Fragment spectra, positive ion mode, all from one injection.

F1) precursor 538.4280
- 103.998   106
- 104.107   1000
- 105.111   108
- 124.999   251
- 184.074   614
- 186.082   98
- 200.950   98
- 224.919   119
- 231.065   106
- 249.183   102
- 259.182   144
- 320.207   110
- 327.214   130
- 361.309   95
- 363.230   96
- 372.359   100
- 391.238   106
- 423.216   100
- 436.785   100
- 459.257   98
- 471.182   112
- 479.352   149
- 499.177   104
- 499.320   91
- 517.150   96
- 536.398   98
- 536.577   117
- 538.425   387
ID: Ion C28H61NO6P+, likely [M+H]+ of C28H60NO6P; structure open. Class: Glycerophospholipids. Retention time: 7.9 min.
Assigned peaks: 104.107 C5H14NO+ | 184.074 C5H15NO4P+ | 479.352 C25H52O6P+ | 538.425 C28H61NO6P+ precursor

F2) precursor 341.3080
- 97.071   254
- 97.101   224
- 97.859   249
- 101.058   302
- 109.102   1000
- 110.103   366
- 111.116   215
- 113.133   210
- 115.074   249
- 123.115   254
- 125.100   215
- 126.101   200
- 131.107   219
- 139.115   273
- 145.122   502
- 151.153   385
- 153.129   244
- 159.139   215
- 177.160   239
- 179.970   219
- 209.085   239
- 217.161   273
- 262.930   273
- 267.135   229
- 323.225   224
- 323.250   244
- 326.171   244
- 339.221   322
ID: Ion formula C21H41O3+; adduct and structure open. Much of the strong signal is not assigned to this ion. Retention time: 8.4 min.

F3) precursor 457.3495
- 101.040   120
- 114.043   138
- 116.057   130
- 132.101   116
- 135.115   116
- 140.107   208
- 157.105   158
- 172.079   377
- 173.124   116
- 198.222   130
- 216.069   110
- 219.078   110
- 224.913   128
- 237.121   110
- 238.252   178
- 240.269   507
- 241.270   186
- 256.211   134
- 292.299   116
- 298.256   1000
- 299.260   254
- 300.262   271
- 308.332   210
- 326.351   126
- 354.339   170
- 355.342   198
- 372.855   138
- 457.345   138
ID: Ion formula C25H49N2O3S+; adduct and structure open. A better scan would help confirm this. Retention time: 8.5 min.

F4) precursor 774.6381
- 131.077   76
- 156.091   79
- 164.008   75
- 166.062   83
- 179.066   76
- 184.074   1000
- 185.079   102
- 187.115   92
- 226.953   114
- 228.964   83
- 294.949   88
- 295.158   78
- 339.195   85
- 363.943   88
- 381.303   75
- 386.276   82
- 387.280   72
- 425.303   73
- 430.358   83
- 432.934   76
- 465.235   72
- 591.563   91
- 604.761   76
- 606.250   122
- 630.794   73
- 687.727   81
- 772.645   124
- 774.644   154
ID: A weak lead: PC O-36:1, C44H88NO7P, [M+H]+. A better scan would help confirm this. Retention time: 8.6 min.
Assigned peaks: 184.074 C5H15NO4P+ | 339.195 C15H32O6P+ | 381.303 C23H41O4+ | 425.303 C21H46O6P+ | 774.644 C44H89NO7P+ precursor

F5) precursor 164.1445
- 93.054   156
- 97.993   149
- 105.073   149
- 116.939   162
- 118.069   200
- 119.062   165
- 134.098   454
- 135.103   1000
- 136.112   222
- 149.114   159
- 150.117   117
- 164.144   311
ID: Best ion formula, uncertain: C11H18N+. Much of the strong signal is not assigned to this ion. Retention time: 8.6 min.

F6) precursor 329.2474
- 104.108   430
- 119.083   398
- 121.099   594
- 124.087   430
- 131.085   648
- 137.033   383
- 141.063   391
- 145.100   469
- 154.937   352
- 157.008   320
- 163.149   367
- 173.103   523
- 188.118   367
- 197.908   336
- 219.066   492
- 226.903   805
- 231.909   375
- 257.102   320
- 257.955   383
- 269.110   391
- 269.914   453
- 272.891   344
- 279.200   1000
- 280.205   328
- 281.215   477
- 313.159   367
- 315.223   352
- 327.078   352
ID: Best ion formula, uncertain: C20H34NaO2+. Much of the strong signal is not assigned to this ion. Retention time: 8.1 min.

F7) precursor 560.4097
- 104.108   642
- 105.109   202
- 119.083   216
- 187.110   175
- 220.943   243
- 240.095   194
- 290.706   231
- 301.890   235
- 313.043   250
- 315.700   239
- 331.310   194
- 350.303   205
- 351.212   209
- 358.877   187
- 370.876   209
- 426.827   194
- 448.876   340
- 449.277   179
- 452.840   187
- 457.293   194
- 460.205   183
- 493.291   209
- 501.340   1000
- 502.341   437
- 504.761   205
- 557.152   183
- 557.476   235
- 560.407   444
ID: Best ion formula, uncertain: C28H60NNaO6P+. Much of the strong signal is not assigned to this ion. Retention time: 7.9 min.

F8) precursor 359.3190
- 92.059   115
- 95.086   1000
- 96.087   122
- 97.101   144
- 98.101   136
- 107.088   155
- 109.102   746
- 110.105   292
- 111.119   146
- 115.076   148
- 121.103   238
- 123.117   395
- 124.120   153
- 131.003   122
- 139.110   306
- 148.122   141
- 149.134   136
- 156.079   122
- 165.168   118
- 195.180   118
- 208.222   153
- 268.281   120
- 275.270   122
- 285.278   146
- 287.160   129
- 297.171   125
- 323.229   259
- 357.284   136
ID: Ion formula C21H43O4+; adduct and structure open. Much of the strong signal is not assigned to this ion. Retention time: 8.4 min.

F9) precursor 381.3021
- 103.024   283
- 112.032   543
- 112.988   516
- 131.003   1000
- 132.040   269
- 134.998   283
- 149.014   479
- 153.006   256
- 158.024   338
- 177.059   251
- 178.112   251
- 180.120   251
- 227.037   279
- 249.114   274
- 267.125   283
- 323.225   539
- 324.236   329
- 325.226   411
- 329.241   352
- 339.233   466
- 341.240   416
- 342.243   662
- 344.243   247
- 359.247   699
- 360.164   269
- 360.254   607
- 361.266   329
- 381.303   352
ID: Ion formula C21H42NaO4+; adduct and structure open. Another ion of the same compound would help confirm this. Much of the strong signal is not assigned to this ion. Retention time: 8.4 min.

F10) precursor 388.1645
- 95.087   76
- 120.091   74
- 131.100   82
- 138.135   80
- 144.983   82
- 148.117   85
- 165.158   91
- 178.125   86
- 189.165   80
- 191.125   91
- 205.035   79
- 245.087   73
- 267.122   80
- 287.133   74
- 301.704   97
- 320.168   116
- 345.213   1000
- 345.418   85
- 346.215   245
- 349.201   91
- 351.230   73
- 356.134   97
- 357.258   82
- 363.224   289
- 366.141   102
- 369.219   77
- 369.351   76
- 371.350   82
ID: No confident match or formula. Retention time: 8.0 min.

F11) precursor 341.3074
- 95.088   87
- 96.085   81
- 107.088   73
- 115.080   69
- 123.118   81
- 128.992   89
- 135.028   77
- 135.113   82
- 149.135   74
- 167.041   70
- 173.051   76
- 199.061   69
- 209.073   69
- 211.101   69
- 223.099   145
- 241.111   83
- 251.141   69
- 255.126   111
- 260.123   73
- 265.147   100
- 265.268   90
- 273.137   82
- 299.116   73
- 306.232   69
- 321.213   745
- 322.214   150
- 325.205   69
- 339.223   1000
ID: Best ion formula, uncertain: C21H41O3+. A better scan would help confirm this. Much of the strong signal is not assigned to this ion. Retention time: 8.3 min.

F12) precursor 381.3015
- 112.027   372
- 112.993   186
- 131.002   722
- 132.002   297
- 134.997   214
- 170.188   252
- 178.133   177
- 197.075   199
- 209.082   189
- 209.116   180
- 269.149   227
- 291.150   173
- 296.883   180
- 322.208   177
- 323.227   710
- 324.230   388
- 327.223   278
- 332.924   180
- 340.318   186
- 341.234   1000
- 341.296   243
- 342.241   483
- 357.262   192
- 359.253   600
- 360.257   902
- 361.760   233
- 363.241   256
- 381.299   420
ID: Best ion formula, uncertain: C21H42NaO4+. Another ion of the same compound would help confirm this. Much of the strong signal is not assigned to this ion. Retention time: 8.4 min.

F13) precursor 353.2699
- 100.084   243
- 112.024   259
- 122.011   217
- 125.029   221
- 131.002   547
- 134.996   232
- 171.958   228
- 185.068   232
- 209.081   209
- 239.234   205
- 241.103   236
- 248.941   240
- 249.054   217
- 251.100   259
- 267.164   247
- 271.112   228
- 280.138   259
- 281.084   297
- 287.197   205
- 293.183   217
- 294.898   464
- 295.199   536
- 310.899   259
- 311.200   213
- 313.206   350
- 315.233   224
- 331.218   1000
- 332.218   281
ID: Best ion formula, uncertain: C19H38NaO4+. Another ion of the same compound would help confirm this. Much of the strong signal is not assigned to this ion. Retention time: 7.7 min.

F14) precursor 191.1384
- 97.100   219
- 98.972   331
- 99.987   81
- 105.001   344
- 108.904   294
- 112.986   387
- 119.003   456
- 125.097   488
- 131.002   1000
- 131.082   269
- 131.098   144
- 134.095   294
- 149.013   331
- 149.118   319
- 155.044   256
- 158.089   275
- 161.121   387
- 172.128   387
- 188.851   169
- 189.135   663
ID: Unassigned. Retention time: 8.2 min.

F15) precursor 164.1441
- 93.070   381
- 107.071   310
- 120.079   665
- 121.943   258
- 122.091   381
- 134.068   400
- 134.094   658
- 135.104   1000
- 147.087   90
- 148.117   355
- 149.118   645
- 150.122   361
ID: Ion formula C11H18N+; adduct and structure open. A better scan would help confirm this. Much of the strong signal is not assigned to this ion. Retention time: 8.6 min.

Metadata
Source: Homo sapiens
Mass spectrometer: maXis
Preparation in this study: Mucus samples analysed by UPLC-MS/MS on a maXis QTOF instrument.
Material: sinus mucus
Dataset: CF sinusitis samples
Accession: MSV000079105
